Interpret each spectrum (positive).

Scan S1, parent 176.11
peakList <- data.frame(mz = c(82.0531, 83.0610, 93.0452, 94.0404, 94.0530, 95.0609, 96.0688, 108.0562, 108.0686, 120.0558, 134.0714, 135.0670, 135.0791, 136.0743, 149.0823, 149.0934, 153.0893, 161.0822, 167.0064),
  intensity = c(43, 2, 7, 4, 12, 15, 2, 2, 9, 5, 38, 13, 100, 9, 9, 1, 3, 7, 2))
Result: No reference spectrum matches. Formula: undetermined. It comes off at 11.5 min.

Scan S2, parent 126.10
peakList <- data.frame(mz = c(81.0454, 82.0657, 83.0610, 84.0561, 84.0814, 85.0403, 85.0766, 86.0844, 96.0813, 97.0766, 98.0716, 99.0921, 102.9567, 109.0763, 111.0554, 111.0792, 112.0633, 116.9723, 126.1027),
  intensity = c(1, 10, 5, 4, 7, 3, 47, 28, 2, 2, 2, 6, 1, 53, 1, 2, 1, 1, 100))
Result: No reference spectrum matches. Formula: undetermined. It comes off at 11.4 min.

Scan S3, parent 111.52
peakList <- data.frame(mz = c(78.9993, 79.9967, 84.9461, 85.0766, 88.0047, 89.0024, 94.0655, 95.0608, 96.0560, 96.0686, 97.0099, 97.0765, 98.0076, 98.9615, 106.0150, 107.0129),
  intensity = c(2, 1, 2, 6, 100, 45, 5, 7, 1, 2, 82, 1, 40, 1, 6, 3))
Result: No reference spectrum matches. Formula: undetermined. It comes off at 11.5 min.

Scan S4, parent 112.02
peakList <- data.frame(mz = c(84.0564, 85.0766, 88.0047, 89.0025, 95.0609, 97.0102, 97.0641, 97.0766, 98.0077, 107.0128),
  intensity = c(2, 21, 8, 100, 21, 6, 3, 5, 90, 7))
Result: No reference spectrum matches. Formula: undetermined. It comes off at 11.5 min.

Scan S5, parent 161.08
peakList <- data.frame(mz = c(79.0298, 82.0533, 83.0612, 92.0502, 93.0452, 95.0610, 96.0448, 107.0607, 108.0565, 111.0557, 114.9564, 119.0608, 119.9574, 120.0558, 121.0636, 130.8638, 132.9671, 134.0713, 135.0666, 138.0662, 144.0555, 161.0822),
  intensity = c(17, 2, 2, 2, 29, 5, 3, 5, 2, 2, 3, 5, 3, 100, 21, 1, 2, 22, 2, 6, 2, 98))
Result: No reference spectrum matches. Formula: undetermined. Small ions: 107.0607 C6H7N2+, 95.0610 C5H7N2+, 93.0452 C5H5N2+, 79.0298 C4H3N2+. It comes off at 11.4 min.

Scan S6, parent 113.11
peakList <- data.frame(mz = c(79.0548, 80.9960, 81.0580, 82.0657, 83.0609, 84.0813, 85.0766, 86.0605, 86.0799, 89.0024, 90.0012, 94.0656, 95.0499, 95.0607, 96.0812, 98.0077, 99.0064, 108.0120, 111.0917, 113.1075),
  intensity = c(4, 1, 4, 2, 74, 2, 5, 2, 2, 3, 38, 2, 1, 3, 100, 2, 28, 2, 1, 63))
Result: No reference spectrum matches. Formula: undetermined. It comes off at 11.4 min.

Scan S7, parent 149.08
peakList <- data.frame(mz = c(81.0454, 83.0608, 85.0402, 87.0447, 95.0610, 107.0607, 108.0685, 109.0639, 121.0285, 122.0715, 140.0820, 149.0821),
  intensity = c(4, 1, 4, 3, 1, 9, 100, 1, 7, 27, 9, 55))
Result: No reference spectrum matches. Formula: undetermined. It comes off at 11.5 min.

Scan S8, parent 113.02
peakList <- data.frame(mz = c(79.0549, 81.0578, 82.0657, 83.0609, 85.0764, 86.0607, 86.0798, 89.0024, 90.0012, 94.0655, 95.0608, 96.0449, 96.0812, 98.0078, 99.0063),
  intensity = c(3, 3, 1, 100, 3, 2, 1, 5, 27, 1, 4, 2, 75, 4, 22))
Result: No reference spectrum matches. Formula: undetermined. It comes off at 11.4 min.

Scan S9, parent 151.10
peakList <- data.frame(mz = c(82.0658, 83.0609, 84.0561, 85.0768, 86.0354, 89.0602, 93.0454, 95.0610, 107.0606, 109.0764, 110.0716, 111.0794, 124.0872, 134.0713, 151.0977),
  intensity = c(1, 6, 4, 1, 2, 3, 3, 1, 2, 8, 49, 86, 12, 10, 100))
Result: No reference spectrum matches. Formula: undetermined. Small ions: 124.0872 C6H10N3+, 109.0764 C6H9N2+, 83.0609 C4H7N2+. It comes off at 11.5 min.

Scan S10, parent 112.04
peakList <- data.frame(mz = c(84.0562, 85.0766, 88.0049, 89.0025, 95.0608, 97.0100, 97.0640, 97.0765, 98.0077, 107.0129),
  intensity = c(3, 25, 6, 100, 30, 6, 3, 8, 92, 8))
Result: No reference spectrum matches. Formula: undetermined. It comes off at 11.4 min.

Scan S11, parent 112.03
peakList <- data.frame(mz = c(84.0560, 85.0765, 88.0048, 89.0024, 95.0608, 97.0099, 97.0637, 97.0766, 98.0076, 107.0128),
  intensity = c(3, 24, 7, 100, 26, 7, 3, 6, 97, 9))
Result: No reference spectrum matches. Formula: undetermined. It comes off at 11.5 min.

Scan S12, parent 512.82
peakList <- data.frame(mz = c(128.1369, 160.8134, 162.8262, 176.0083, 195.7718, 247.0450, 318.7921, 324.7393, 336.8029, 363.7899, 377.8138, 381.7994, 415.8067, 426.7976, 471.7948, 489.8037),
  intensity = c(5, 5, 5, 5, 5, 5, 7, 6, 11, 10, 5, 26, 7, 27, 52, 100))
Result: Likely inorganic or metal-containing ion. It comes off at 11.4 min.

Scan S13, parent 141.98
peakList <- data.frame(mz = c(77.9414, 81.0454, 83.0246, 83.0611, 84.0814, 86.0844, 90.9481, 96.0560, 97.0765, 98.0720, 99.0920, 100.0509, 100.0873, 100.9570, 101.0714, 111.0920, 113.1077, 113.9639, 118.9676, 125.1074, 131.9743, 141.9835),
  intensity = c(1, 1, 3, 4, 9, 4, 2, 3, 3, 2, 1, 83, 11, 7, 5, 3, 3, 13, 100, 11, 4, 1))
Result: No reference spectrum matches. Formula: undetermined. It comes off at 11.5 min.

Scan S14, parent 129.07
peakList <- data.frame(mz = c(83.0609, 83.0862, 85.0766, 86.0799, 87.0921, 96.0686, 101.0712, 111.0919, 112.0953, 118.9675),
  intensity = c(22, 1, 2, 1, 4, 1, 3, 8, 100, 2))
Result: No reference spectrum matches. Formula: undetermined. It comes off at 11.5 min.

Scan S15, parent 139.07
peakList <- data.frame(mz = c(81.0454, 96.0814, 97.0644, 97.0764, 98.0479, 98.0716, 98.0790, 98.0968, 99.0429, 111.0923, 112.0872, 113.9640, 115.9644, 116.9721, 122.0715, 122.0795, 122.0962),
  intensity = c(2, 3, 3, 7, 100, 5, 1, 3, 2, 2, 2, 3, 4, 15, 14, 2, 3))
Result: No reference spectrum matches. Formula: undetermined. It comes off at 11.5 min.

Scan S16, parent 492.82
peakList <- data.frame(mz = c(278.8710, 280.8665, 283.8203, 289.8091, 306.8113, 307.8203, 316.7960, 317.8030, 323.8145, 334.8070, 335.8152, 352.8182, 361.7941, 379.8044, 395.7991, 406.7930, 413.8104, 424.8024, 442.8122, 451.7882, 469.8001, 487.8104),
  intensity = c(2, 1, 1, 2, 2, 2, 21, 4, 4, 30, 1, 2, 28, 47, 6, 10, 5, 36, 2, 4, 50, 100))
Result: Likely inorganic or metal-containing ion. It comes off at 11.4 min.

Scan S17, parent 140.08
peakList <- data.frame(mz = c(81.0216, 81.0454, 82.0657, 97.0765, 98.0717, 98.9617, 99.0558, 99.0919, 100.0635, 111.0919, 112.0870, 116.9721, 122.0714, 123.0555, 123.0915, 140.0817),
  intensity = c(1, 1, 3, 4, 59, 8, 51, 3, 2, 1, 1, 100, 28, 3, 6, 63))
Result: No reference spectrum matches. Formula: undetermined. It comes off at 11.4 min.

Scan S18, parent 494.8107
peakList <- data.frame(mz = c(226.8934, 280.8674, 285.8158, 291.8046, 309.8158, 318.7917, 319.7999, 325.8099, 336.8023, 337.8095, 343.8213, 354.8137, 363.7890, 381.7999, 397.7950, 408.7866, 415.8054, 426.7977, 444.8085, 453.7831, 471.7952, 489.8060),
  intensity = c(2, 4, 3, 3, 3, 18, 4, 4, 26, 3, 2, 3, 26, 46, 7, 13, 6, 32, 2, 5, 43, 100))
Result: Likely inorganic or metal-containing ion. It comes off at 11.4 min.

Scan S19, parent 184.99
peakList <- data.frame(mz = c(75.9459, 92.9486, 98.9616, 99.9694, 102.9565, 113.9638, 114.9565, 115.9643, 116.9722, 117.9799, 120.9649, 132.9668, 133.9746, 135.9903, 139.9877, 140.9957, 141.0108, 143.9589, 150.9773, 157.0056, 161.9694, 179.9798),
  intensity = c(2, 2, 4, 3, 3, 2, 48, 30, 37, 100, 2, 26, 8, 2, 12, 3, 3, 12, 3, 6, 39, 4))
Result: Likely inorganic or metal-containing ion. It comes off at 11.4 min.

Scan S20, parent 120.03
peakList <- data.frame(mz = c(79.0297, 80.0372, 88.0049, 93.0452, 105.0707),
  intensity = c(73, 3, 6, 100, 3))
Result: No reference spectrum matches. Formula: undetermined. It comes off at 11.5 min.

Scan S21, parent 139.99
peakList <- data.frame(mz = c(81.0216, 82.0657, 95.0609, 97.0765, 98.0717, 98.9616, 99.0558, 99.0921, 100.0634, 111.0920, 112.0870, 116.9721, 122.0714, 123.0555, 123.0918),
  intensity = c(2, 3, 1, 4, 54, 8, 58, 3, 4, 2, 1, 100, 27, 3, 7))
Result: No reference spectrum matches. Formula: undetermined. It comes off at 11.4 min.

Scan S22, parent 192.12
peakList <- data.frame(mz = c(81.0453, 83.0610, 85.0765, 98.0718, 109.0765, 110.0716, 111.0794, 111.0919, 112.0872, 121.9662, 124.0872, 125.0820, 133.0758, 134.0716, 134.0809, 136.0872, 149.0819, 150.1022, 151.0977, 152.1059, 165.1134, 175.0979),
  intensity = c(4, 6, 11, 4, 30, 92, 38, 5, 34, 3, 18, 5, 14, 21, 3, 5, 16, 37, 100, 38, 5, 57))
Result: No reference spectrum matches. Formula: undetermined. It comes off at 11.4 min.

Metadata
Species: Homo sapiens
Mass spectrometer: Q Exactive
Method: Q Exactive
Material: feces
Project: AMG SeedGrant
Keywords: fecal, American gut, uk gut
Accession: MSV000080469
